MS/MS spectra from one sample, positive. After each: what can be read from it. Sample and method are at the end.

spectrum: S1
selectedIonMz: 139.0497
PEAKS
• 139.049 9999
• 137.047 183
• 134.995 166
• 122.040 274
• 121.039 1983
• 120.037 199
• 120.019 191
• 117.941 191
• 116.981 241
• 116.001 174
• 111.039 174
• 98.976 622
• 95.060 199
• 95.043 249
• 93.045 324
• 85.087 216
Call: Neutral losses: H2O to 121.039, CO2 to 95.060, CH2O2 to 93.045. Ion C6H7N2O2+, likely [M+H]+ of C6H6N2O2; structure open. This scan alone may not settle the call. Elutes at 28 s.
Structure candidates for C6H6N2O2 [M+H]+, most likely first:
Urocanic acid, O=C(O)C=Cc1cnc[nH]1 (0.26)
2-aminonicotinic acid, Nc1ncccc1C(=O)O (0.08)
4-aminonicotinic acid, Nc1ccncc1C(=O)O (0.05)
2-cyanoethyl-isoxazolin-5-one, N#CCCC1=NOC(=O)C1 (0.04)
none of these (0.57)

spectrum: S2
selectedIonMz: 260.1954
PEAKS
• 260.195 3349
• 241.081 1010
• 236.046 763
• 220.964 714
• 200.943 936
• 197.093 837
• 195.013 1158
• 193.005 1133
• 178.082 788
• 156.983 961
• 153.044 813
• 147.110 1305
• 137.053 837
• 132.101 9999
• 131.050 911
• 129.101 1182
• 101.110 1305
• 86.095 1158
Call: Tentatively H-Lys-Leu-OH, CC(C)CC(NC(=O)C(N)CCCCN)C(=O)O or a related isomer (C12H25N3O3, [M+H]+). Likely class: Carboxylic acids and derivatives. This scan alone may not settle the call. Elutes at 28 s.
Structure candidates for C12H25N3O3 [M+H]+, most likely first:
H-Lys-Leu-OH, CC(C)CC(NC(=O)C(N)CCCCN)C(=O)O (0.52)
Lysyl-Isoleucine, CCC(C)C(NC(=O)C(N)CCCCN)C(=O)O (0.03)
none of these (0.45)

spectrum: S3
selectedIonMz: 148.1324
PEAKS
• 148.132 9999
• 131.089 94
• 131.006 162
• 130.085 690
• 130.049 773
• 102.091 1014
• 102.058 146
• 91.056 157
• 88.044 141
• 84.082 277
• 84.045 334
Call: Neutral losses: C2H6O to 102.091. Best ion formula, uncertain: C7H18NO2+. This spectrum alone may not be enough to confirm it. Elutes at 29 s.

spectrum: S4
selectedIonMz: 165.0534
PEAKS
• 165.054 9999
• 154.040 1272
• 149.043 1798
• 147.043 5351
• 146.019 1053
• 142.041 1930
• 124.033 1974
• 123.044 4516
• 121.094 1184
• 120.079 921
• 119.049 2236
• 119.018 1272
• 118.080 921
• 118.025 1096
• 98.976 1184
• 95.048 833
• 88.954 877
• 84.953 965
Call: Neutral losses: H2O to 147.043, C2H2O to 123.044. Composition C9H9O3+; not identified further. This scan alone may not settle the call. Elutes at 29 s.

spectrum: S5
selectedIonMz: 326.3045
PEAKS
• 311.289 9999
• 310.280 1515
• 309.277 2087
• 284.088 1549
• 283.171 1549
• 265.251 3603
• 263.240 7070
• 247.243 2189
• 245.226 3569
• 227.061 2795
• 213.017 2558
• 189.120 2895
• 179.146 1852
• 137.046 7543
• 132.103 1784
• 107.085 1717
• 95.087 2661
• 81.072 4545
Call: Neutral losses: NH3 to 309.277. Composition C20H40NO2+; not identified further. Much of the strong signal is not assigned to this ion. Elutes at 31 s.

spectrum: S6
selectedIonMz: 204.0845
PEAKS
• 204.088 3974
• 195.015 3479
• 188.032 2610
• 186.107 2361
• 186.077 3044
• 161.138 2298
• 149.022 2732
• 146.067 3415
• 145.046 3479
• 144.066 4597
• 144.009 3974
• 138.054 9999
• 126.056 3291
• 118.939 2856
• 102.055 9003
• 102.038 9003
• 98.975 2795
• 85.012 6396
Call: No annotation. Elutes at 34 s.

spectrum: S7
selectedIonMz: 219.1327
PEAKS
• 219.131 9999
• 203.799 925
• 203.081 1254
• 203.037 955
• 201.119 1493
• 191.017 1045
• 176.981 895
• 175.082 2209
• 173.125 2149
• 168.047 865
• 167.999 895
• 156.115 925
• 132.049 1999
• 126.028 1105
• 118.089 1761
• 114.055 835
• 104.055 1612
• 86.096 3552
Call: Small ions: 114.055 C5H8NO2+, 86.096 C5H12N+. Elutes at 34 s.

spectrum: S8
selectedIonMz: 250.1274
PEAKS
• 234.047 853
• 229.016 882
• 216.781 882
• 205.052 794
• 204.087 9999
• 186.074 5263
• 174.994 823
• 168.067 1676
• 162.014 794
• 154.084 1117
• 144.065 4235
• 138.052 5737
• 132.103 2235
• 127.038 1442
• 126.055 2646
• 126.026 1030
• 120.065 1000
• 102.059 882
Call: Neutral losses: C2H6O to 204.087. Best ion formula, uncertain: C10H20NO6+. Elutes at 34 s.
Structure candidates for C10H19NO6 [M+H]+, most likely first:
CCOC1OC(CO)C(O)C(O)C1NC(C)=O (0.14)
COC1OC(CO)C(O)C(OC)C1NC(C)=O (0.12)
none of these (0.74)

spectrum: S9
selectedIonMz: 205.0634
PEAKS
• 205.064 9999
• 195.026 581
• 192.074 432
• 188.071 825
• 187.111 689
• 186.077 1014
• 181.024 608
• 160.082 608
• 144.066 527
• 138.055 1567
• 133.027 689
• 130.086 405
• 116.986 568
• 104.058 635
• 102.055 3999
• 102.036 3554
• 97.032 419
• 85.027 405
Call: Best ion formula, uncertain: C7H13N2O3S+. This scan alone may not settle the call. Elutes at 35 s.

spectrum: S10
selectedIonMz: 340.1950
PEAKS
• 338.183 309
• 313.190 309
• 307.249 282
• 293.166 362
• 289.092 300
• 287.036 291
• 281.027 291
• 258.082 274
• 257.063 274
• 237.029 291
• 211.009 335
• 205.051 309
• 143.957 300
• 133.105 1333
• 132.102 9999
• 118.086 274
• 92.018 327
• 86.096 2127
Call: Small ions: 132.102 C6H14NO2+, 86.096 C5H12N+. Candidate ion formulas, none certain: C18H30NO3S+ 0.15. Elutes at 36 s.

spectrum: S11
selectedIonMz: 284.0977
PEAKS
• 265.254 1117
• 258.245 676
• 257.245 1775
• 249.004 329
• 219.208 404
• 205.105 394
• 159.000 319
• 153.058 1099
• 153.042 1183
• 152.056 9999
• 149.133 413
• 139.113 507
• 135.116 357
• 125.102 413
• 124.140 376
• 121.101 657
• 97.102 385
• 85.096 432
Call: Neutral losses: C5H8O4 to 152.056. Best ion formula, uncertain: C10H14N5O5+. Elutes at 37 s.
Structure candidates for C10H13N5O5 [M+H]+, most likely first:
Guanosine, Nc1nc2c(ncn2C2OC(CO)C(O)C2O)c(=O)[nH]1 (0.26)
none of these (0.74)

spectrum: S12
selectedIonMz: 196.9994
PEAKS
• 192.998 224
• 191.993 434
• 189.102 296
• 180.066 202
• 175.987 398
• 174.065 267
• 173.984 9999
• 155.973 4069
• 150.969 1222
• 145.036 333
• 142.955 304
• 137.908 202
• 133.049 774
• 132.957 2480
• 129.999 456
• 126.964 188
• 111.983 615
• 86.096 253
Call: Likely inorganic or metal-containing ion. Elutes at 38 s.

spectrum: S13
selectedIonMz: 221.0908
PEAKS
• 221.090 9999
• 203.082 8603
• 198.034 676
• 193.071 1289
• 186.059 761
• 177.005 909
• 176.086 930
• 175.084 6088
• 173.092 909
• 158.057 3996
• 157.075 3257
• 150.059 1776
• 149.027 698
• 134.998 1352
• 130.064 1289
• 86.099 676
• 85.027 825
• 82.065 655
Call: Neutral losses: CH2O2 to 175.084, CH2O2 + H2O to 157.075. Best ion formula, uncertain: C11H13N2O3+. Elutes at 41 s.

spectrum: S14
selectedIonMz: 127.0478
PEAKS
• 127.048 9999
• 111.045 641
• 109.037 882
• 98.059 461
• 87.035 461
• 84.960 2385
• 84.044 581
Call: Likely inorganic or metal-containing ion. This scan alone may not settle the call. Elutes at 41 s.

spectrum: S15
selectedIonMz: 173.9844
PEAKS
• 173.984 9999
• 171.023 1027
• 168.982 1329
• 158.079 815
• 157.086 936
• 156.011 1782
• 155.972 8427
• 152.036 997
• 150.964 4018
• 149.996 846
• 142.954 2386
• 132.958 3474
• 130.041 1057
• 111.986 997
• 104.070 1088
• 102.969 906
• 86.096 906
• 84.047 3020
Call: Best ion formula, uncertain: C5H4NO4S+. This scan alone may not settle the call. Elutes at 42 s.

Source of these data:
Sample origin: Mus musculus
Mass spectrometer: maXis
Sample metadata: treatment: high-fat diet; method: reverse phase C18, ESI positive, maXis Impact HD; material: feces; extract: ethanol-water (9:1); time: 6 months; genotype: wild type; health: obese only; antibiotics: none; strain: C57Bl/6
Data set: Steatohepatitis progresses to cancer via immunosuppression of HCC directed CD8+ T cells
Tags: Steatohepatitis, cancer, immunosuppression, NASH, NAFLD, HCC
